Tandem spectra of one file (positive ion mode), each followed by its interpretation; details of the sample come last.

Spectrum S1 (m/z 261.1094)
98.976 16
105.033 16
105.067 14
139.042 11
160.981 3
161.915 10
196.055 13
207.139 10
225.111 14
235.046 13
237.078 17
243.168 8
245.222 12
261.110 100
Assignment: The ion is C13H18NaO4+. This ion alone may not settle the call. RT = 122 s

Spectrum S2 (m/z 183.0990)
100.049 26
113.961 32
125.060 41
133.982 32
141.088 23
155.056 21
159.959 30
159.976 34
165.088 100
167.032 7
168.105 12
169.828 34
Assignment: Tentative composition C10H15O3+. This scan alone may not settle the call. RT = 124 s

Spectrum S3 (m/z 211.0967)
101.041 10
105.028 32
106.042 30
106.955 7
149.060 100 C9H9O2+
149.132 12
150.052 15
150.068 10
165.083 9
167.072 15 C9H11O3+
171.068 14
177.051 21
181.036 11
192.121 11
194.089 11
Assignment: [M+H]+ of C11H14O4, probably 2-(2-Hydroxyethoxy)ethyl benzoate, O=C(OCCOCCO)c1ccccc1. This scan alone may not settle the call. Confidence 0.77. RT = 124 s.
Chance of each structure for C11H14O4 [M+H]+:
2-(2-Hydroxyethoxy)ethyl benzoate, O=C(OCCOCCO)c1ccccc1 (77%)
none of these (23%)

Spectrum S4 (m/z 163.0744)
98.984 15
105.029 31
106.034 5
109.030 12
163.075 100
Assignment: The ion is C10H11O2+. This scan alone may not settle the call. RT = 124 s

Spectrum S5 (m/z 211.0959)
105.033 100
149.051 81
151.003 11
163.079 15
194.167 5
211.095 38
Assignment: Tentative composition C11H15O4+. RT = 125 s

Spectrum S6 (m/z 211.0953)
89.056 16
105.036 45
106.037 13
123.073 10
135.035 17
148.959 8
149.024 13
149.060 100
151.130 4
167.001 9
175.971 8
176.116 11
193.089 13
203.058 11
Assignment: Tentative composition C11H15O4+. RT = 128 s

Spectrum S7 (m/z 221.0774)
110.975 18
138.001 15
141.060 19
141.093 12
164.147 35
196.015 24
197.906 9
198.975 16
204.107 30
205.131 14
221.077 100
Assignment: The ion is C10H14NaO4+. This ion alone may not settle the call. Some main peaks are unassigned, so the spectrum may be mixed. RT = 130 s

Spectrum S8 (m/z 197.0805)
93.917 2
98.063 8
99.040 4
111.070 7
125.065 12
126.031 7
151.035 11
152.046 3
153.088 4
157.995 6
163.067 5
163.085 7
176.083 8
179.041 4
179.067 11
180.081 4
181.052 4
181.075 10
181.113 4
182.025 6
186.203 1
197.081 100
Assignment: The ion is C10H13O4+. This scan alone may not settle the call. RT = 132 s

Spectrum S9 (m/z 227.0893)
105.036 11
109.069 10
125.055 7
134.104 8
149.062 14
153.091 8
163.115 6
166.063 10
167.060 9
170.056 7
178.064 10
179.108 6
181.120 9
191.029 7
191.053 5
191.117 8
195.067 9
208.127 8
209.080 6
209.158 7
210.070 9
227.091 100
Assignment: Tentative composition C11H15O5+. This scan alone may not settle the call. RT = 133 s

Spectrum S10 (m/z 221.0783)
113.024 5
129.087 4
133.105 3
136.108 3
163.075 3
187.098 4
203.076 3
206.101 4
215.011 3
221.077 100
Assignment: Tentative composition C10H14NaO4+. This ion alone may not settle the call. RT = 134 s

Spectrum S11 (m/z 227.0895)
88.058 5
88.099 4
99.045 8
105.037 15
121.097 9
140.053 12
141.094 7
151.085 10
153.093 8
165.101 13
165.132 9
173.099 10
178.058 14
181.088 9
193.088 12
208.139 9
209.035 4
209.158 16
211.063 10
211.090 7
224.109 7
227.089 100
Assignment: Tentative composition C11H15O5+. This scan alone may not settle the call. RT = 134 s

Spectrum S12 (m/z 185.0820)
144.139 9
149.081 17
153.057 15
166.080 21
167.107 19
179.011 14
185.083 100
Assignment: The ion is C9H13O4+. This scan alone may not settle the call. RT = 137 s

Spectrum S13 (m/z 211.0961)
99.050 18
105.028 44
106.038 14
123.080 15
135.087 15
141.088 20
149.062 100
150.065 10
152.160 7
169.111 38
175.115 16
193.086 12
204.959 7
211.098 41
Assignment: The ion is C11H15O4+. This scan alone may not settle the call. Some main peaks are unassigned, so the spectrum may be mixed. RT = 138 s

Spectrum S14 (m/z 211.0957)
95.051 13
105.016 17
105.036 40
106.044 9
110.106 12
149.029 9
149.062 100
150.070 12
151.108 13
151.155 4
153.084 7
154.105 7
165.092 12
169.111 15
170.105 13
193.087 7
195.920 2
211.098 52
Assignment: The ion is C11H15O4+. This scan alone may not settle the call. Some main peaks are unassigned, so the spectrum may be mixed. RT = 139 s

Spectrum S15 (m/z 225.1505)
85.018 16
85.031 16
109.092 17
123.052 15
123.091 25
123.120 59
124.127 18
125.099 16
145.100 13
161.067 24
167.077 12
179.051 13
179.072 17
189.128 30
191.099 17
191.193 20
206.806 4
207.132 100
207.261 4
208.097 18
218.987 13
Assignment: Tentative composition C13H21O3+. This scan alone may not settle the call. Some main peaks are unassigned, so the spectrum may be mixed. RT = 140 s

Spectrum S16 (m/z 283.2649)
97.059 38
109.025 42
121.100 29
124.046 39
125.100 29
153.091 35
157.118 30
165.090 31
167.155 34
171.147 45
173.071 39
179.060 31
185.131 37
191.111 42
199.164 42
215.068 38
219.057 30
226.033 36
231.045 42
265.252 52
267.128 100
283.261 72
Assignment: Tentative composition C18H35O2+. This scan alone may not settle the call. Some main peaks are unassigned, so the spectrum may be mixed. RT = 141 s

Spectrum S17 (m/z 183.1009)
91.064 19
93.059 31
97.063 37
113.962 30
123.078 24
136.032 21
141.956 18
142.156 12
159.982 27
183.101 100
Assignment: Tentative composition C10H15O3+. This scan alone may not settle the call. RT = 142 s

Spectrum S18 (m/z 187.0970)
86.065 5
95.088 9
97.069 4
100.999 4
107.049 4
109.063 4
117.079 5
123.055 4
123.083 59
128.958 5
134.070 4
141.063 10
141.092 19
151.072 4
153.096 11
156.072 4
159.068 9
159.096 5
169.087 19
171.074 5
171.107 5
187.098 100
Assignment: C9H15O4+; most likely C9H14O4 as [M+H]+. No structure assigned. RT = 145 s

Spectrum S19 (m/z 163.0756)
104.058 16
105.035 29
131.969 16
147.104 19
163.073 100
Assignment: The ion is C10H11O2+. This scan alone may not settle the call. RT = 147 s

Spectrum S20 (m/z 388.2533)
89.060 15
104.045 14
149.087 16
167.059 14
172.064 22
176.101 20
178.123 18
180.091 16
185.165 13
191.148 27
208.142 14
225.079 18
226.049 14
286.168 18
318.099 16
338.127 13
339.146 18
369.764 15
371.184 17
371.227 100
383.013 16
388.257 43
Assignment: The ion is C16H38NO9+. This scan alone may not settle the call. Some main peaks are unassigned, so the spectrum may be mixed. RT = 148 s

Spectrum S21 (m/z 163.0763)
81.077 13
91.056 12 C7H7+
105.035 35 C7H5O+
116.958 18
163.074 100 C10H11O2+ (precursor)
Assignment: The ion is C10H11O2+. This scan alone may not settle the call. Confidence 0.91. RT = 149 s.
Chance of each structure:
Allyl benzoate, C=CCOC(=O)c1ccccc1 as [M+H]+ (30%)
Benzoylacetone, CC(=O)CC(=O)c1ccccc1 as [M+H]+ (9%)
3-hydroxypropyl benzoate, O=C(OCCCO)c1ccccc1 as [M+H-H2O]+ (5%)
none of these (56%)

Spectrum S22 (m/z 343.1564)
105.035 19 C7H5O+
127.070 4
145.044 4
163.076 100 C10H11O2+
164.078 8
181.051 22 C9H9O4+
185.103 4
199.030 3
199.066 5
207.102 4
219.949 4
285.122 3
291.112 3
301.101 3
317.128 5
323.129 3
325.112 4
327.152 3
328.159 3
341.154 6
341.189 8
341.277 3
Assignment: [M+H]+ of C20H22O5; a weak lead is Di(propylene glycol) dibenzoate, CC(COCC(C)OC(=O)c1ccccc1)OC(=O)c1ccccc1 or something close to it. This scan alone may not settle the call. Confidence 0.69. RT = 151 s.
Chance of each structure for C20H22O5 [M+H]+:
Di(propylene glycol) dibenzoate, CC(COCC(C)OC(=O)c1ccccc1)OC(=O)c1ccccc1 (42%)
2-(2-benzoyloxypropoxy)propyl benzoate, CC(COC(=O)c1ccccc1)OCC(C)OC(=O)c1ccccc1 (4%)
none of these (54%)

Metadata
Source given for the study: environmental samples
MS platform: maXis
Run details: method: reverse phase C18, positive ESI, maXis II; setting: temperate forest facility; treatment: cadaver decomposition; material: soil swab near human cadaver
Dataset: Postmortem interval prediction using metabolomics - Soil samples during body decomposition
